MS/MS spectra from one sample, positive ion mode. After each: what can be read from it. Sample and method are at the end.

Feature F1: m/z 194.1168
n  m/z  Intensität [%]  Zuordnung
1  58.0657  15.21  C3H8N+
2  109.9588  4.84
3  111.9683  3.83
4  135.0442  58.20  C8H7O2+ loss of C3H9N
5  148.9773  3.81
6  188.9247  4.52
7  194.1177  100.00  C11H16NO2+ precursor
What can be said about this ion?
Composition C11H16NO2+; not identified further. A better scan would help confirm this. RT = 6.4 min.
Structure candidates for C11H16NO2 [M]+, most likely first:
  (4-carboxyphenyl)methyl-trimethylazanium, C[N+](C)(C)Cc1ccc(C(=O)O)cc1 0.47
  something else 0.53

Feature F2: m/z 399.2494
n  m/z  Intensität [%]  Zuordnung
1  55.0548  37.38  C4H7+
2  57.0704  89.21  C4H9+ (piece *CCCC)
3  59.0495  6.85  C3H7O+
4  83.0856  32.18  C6H11+
5  97.0401  5.01
6  97.0655  4.67  C6H9O+
7  98.9843  17.44  H4O4P+
8  101.0962  50.29  C6H13O+ (piece *CCOCCCC)
9  143.0105  15.01  C2H8O5P+
10  199.0729  100.00  C6H16O5P+
11  299.1615  41.04  C12H28O6P+ (piece *OP(=O)(OCCOCCCC)OCCOCCCC)
12  380.3178  5.72
What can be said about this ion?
[M+H]+ of C18H39O7P, probably Tri(butoxyethyl)phosphate, CCCCOCCOP(=O)(OCCOCCCC)OCCOCCCC. RT = 6.5 min.
Structure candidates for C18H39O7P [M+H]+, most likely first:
  Tri(butoxyethyl)phosphate, CCCCOCCOP(=O)(OCCOCCCC)OCCOCCCC 0.84
  something else 0.16

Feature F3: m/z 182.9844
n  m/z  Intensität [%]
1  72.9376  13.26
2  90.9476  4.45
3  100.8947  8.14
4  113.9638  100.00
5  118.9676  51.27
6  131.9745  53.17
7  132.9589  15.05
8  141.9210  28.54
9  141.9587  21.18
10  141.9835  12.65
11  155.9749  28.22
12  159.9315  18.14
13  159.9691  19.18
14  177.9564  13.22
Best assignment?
Reads as inorganic or metal-containing ion. RT = 6.6 min

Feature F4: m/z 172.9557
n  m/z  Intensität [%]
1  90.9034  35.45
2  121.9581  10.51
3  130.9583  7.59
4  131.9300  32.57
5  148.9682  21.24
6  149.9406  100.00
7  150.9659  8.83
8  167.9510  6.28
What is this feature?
Reads as inorganic or metal-containing ion. RT = 6.6 min

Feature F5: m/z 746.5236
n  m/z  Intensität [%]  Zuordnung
1  81.0338  11.42  C5H5O+
2  83.0494  5.23  C5H7O+
3  89.0600  16.88  C4H9O2+
4  95.0859  4.28  C7H11+
5  133.0858  17.41  C6H13O3+
6  227.2008  100.00  C14H27O2+
7  228.2045  9.17
Best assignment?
[M+NH4]+ of C36H72O14; a weak lead is CCCCCCCCCCCC(=O)OCCOCCOCCOCCOCCOCCOCCOCCOCCOCCOCCOCCO or something close to it. Class: Fatty Acyls. RT = 6.7 min.
Structure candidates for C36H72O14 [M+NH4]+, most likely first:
  CCCCCCCCCCCC(=O)OCCOCCOCCOCCOCCOCCOCCOCCOCCOCCOCCOCCO 0.68
  something else 0.32

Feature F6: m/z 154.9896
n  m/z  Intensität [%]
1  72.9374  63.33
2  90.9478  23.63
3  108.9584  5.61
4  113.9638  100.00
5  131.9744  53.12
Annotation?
Reads as inorganic or metal-containing ion. RT = 6.7 min

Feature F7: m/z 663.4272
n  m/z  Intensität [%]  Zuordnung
1  81.0337  12.01  C5H5O+
2  85.9453  5.47
3  91.0542  7.33  C7H7+
4  136.8640  6.82
5  332.1463  7.21  C15H24O8+•
6  498.9111  7.50
7  663.4305  100.00  C32H64NaO12+ precursor
What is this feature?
[M+Na]+ of C32H64O12; a weak lead is CCCCCCCCCCCC(=O)OCCOCCOCCOCCOCCOCCOCCOCCOCCOCCO or something close to it. Class: Fatty Acyls. This ion alone may not settle the call. RT = 6.7 min

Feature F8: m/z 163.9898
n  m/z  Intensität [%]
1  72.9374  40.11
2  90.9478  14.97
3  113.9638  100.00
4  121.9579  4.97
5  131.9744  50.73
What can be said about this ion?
Reads as inorganic or metal-containing ion. RT = 6.7 min

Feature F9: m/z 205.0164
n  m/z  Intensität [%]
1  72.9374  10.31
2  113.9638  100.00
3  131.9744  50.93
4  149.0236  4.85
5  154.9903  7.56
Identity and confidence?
Reads as inorganic or metal-containing ion. RT = 6.8 min

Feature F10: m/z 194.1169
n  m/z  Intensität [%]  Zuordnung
1  58.0657  21.12  C3H8N+
2  107.0491  3.44  C7H7O+ loss of C4H9NO
3  109.9590  6.28
4  111.9682  4.97
5  112.9670  3.40
6  135.0442  58.20  C8H7O2+ loss of C3H9N
7  194.1177  100.00  C11H16NO2+ precursor
What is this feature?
Composition C11H16NO2+; not identified further. A better scan would help confirm this. RT = 6.9 min.
Structure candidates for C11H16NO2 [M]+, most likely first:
  (4-carboxyphenyl)methyl-trimethylazanium, C[N+](C)(C)Cc1ccc(C(=O)O)cc1 0.47
  something else 0.53

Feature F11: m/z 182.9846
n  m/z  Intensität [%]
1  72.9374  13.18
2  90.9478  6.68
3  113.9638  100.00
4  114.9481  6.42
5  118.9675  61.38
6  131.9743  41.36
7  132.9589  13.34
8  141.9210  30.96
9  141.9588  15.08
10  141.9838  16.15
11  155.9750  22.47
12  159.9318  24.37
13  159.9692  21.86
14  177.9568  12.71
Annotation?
Reads as inorganic or metal-containing ion. RT = 7.1 min

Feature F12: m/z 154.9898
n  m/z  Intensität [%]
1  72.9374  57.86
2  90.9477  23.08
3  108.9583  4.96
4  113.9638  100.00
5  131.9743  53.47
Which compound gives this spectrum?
Reads as inorganic or metal-containing ion. RT = 7.2 min

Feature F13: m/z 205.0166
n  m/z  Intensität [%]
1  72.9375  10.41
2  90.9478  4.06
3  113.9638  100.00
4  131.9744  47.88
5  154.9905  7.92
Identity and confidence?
Reads as inorganic or metal-containing ion. RT = 7.3 min

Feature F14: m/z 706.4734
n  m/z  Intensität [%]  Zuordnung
1  53.9174  5.58
2  57.0703  11.37  C4H9+
3  71.0860  16.03  C5H11+
4  73.0287  100.00  C3H5O2+
5  85.1013  8.15  C6H13+
6  87.0445  5.80  C4H7O2+
7  89.0599  37.04  C4H9O2+
8  93.9611  6.20
9  133.0861  8.96  C6H13O3+
10  154.9575  7.10
Which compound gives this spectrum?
Likely formula C36H64O12 ([M+NH4]+, ion C36H68NO12+). A better scan would help confirm this. RT = 7.3 min.
Structure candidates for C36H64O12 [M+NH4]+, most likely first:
  CCCCCCCCCc1ccc(OCCOCCOCCOCCOCCOCCOCCOCCOCCOCCOC=O)cc1 (in silico) 0.12
  CCCCCCCCCc1ccc(OCCOCCOCCOCCOCCOCCOCCOCCOCCOCC(=O)OC)cc1 0.06
  CCCCCCCCCc1ccc(OCCOCCOCCOCCOCCOCCOCCOCCOCCOCCC(=O)O)cc1 0.06
  something else 0.76

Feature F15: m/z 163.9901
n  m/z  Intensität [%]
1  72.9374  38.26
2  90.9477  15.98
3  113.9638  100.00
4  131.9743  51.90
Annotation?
Reads as inorganic or metal-containing ion. RT = 7.4 min

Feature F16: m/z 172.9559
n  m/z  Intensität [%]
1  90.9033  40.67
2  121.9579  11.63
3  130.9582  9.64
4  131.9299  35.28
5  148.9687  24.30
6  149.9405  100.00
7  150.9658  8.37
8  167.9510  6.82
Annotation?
Reads as inorganic or metal-containing ion. RT = 7.4 min

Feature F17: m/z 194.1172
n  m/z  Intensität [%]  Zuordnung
1  58.0657  18.42  C3H8N+
2  109.9587  6.05
3  111.9685  9.42
4  129.9792  4.48
5  135.0442  69.19  C8H7O2+ loss of C3H9N
6  138.0659  3.91
7  188.9244  5.56
8  194.1176  100.00  C11H16NO2+ precursor
What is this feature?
Composition C11H16NO2+; not identified further. A better scan would help confirm this. RT = 7.4 min.
Structure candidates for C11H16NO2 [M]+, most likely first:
  (4-carboxyphenyl)methyl-trimethylazanium, C[N+](C)(C)Cc1ccc(C(=O)O)cc1 0.47
  something else 0.53

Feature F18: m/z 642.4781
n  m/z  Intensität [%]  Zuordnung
1  89.0597  16.78  C4H9O2+
2  133.0860  11.16  C6H13O3+
3  255.2321  100.00  C16H31O2+
4  256.2350  13.24
Best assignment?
[M+NH4]+ of C32H64O11; a weak lead is CCCCCCCCCCCCCC(=O)OCCOCCOCCOCCOCCOCCOCCOCCOCCO or something close to it. RT = 7.4 min.
Structure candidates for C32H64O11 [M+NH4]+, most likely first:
  CCCCCCCCCCCCCC(=O)OCCOCCOCCOCCOCCOCCOCCOCCOCCO 0.68
  something else 0.32

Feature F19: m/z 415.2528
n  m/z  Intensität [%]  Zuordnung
1  89.0599  100.00  C4H9O2+ (piece *CCOCCO)
2  133.0862  52.88  C6H13O3+ (piece *CCOCCOCCO)
3  336.2806  8.27
What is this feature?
[M+H]+ of C18H38O10, probably Nonaethylene glycol, OCCOCCOCCOCCOCCOCCOCCOCCOCCO. RT = 7.5 min.
Structure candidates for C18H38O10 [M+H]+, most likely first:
  Nonaethylene glycol, OCCOCCOCCOCCOCCOCCOCCOCCOCCO 0.80
  something else 0.20

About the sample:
Instrument: Q Exactive
Run type: blank
Method: C18 RP-UHPLC Q Exactive positive
Data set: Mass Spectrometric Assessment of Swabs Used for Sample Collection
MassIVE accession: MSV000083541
